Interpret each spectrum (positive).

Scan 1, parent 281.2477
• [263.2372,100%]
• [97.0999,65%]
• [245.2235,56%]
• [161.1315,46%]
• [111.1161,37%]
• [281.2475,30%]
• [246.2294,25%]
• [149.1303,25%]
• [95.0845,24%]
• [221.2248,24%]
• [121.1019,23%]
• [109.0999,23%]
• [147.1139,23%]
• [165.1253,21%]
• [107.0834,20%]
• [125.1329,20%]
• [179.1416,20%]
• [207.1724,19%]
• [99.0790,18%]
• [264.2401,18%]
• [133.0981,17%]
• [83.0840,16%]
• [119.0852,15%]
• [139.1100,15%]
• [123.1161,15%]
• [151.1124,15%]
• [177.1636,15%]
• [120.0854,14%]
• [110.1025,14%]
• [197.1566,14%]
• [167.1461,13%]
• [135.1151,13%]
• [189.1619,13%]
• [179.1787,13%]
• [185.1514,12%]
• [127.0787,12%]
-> Ion formula C18H33O2+; adduct and structure open. tR 452 s.

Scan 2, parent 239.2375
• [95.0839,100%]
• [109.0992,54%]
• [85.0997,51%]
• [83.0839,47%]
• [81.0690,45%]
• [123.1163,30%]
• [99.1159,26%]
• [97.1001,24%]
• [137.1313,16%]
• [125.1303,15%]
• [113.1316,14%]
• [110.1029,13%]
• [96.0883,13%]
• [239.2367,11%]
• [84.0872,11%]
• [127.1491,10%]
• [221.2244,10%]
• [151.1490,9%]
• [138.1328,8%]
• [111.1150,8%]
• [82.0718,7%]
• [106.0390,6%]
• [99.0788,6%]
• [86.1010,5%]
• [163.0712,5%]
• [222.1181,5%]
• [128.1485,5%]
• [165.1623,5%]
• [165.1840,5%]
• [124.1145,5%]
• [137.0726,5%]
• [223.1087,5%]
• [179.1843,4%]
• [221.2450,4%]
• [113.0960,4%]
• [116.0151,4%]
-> Ion formula C16H31O+; adduct and structure open. A better scan would help confirm this. Some main peaks are unassigned, so the spectrum may be mixed. tR 463 s.

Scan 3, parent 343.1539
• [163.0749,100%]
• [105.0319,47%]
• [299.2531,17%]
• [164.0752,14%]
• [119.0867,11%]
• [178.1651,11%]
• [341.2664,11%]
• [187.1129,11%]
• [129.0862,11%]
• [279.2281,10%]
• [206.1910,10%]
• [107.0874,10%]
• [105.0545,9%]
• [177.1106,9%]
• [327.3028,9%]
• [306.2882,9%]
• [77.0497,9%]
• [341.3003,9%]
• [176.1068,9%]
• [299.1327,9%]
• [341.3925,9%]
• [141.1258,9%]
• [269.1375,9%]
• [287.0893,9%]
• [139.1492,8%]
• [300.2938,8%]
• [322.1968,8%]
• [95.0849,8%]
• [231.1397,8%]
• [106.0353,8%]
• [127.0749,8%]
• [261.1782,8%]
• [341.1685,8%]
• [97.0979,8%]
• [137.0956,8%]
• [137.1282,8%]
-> Likely Di(propylene glycol) dibenzoate, CC(COCC(C)OC(=O)c1ccccc1)OC(=O)c1ccccc1 or a close isomer (C20H22O5, [M+H]+). tR 469 s.

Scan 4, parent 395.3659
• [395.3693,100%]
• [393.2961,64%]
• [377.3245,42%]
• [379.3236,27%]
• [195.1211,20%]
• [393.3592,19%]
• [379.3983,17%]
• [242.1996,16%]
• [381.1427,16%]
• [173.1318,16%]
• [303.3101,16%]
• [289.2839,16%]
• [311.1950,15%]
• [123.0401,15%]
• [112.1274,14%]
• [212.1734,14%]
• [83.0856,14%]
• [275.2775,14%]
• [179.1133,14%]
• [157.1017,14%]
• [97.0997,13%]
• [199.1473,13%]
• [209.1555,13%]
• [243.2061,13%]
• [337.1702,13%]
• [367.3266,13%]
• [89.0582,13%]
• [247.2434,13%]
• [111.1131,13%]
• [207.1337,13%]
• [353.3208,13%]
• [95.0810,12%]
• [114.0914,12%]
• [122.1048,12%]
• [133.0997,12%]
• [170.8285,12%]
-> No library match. No confident formula. Fragments with one fitting formula: 173.1318 C13H17+, 114.0914 C6H12NO+, 83.0856 C6H11+. tR 474 s.

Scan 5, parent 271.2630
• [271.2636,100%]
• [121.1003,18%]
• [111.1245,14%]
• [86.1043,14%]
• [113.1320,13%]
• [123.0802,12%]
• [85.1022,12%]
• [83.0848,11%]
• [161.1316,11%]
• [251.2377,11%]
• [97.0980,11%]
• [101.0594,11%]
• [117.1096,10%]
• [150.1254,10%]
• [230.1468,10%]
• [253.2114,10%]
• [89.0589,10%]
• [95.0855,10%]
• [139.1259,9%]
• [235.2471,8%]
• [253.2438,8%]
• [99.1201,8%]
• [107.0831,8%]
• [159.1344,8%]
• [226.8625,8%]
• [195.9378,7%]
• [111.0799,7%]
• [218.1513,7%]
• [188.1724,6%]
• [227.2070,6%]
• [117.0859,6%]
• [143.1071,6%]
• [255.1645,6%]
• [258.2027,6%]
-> Best ion formula, uncertain: C17H35O2+. tR 477 s.

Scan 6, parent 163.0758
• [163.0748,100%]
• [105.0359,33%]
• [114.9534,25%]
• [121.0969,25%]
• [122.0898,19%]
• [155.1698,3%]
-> Best ion formula, uncertain: C10H11O2+. A better scan would help confirm this. tR 478 s.

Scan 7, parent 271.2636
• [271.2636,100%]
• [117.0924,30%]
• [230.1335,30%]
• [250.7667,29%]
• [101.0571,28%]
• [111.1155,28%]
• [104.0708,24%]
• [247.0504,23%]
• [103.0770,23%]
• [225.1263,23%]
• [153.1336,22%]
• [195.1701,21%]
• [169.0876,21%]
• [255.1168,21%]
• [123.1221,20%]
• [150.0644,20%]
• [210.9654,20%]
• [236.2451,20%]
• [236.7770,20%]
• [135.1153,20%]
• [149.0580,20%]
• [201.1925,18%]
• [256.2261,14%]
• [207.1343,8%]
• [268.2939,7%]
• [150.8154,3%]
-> Ion formula C17H35O2+; adduct and structure open. A better scan would help confirm this. Some main peaks are unassigned, so the spectrum may be mixed. tR 479 s.

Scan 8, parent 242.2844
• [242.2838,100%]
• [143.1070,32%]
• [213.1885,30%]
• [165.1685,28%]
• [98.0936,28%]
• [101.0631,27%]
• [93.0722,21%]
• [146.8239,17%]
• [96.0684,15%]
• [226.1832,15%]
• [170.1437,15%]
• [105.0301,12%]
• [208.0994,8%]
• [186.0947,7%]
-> Best ion formula, uncertain: C16H36N+. Some main peaks are unassigned, so the spectrum may be mixed. tR 481 s.

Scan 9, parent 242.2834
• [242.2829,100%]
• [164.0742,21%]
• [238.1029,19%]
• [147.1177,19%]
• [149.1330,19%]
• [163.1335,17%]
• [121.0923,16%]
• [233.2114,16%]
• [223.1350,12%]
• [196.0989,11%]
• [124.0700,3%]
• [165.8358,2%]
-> Best ion formula, uncertain: C16H36N+. A better scan would help confirm this. Some main peaks are unassigned, so the spectrum may be mixed. tR 483 s.

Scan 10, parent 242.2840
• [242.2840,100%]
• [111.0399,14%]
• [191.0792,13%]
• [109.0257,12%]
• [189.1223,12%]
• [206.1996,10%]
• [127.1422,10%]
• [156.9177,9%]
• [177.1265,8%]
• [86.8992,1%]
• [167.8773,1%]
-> Best ion formula, uncertain: C16H36N+. tR 486 s.

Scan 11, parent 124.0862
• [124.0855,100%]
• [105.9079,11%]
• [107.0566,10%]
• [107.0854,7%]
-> Best ion formula, uncertain: C6H10N3+. A better scan would help confirm this. tR 487 s.

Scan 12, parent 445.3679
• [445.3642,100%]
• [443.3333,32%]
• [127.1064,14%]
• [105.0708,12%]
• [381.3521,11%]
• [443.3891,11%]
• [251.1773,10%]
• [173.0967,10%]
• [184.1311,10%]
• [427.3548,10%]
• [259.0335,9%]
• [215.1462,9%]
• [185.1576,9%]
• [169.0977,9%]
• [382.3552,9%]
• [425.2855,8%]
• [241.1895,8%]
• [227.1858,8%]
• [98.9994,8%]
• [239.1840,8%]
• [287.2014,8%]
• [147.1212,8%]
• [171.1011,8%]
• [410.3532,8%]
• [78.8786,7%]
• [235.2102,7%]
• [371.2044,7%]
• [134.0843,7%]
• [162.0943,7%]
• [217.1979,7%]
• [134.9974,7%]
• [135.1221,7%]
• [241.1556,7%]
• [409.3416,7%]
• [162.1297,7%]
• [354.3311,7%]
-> Best ion formula, uncertain: C29H49O3+. tR 488 s.

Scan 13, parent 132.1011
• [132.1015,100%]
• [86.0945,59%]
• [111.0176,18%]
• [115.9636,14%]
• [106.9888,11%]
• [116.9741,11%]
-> Ion formula C6H14NO2+; adduct and structure open. A better scan would help confirm this. tR 495 s.

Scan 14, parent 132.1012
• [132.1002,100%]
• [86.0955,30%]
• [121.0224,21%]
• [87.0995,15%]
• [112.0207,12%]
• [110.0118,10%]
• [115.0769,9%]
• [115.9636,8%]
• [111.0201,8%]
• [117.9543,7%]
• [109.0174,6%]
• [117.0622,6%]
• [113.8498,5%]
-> Ion formula C6H14NO2+; adduct and structure open. A better scan would help confirm this. tR 497 s.

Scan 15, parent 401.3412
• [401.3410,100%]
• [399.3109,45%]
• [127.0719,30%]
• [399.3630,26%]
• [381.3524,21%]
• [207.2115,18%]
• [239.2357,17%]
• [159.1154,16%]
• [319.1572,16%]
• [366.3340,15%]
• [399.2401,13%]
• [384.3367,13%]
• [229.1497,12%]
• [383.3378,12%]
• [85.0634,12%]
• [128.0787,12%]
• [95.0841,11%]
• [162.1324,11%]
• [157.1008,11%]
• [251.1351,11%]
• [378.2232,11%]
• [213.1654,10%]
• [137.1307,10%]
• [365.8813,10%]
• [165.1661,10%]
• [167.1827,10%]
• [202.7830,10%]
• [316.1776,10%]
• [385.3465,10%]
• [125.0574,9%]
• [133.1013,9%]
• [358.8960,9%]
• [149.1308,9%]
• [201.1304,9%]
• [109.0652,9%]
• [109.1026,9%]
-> Best ion formula, uncertain: C27H45O2+. Some main peaks are unassigned, so the spectrum may be mixed. tR 498 s.

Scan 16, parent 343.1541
• [163.0756,100%] (C10H11O2+ loss of C10H12O3)
• [105.0324,41%] (C7H5O+)
• [164.0772,19%]
• [95.0811,11%]
• [162.8595,11%]
• [165.0816,11%]
• [294.0934,11%]
• [158.0852,10%]
• [309.2061,10%]
• [172.0860,9%]
• [279.2389,9%]
• [188.1476,9%]
• [132.0983,9%]
• [329.1993,9%]
• [209.2162,8%]
• [272.0051,8%]
• [105.0708,8%]
• [205.1135,8%]
• [249.1855,8%]
• [106.0358,8%]
• [327.1935,8%]
• [98.9815,8%]
• [259.2511,8%]
• [325.2798,8%]
• [139.1468,7%]
• [311.2096,6%]
• [218.7445,6%]
• [341.3668,3%]
• [269.8652,2%]
• [163.1386,2%]
-> Likely Di(propylene glycol) dibenzoate, CC(COCC(C)OC(=O)c1ccccc1)OC(=O)c1ccccc1 or a close isomer (C20H22O5, [M+H]+). Likely class: Benzene and substituted derivatives. Confidence 0.74. tR 505 s.
Structure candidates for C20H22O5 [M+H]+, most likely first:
- Di(propylene glycol) dibenzoate, CC(COCC(C)OC(=O)c1ccccc1)OC(=O)c1ccccc1 0.43
- 3-(3-benzoyloxypropoxy)propyl benzoate, O=C(OCCCOCCCOC(=O)c1ccccc1)c1ccccc1 0.06
- 2-(2-benzoyloxypropoxy)propyl benzoate, CC(COC(=O)c1ccccc1)OCC(C)OC(=O)c1ccccc1 0.05
- something else 0.46

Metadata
Sample origin: Homo sapiens
Acquired on: maXis
Preparation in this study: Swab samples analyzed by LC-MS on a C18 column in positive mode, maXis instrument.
Material: skin swab, eye
Method: C18 column, positive mode, maXis
Study: Surferbiome London
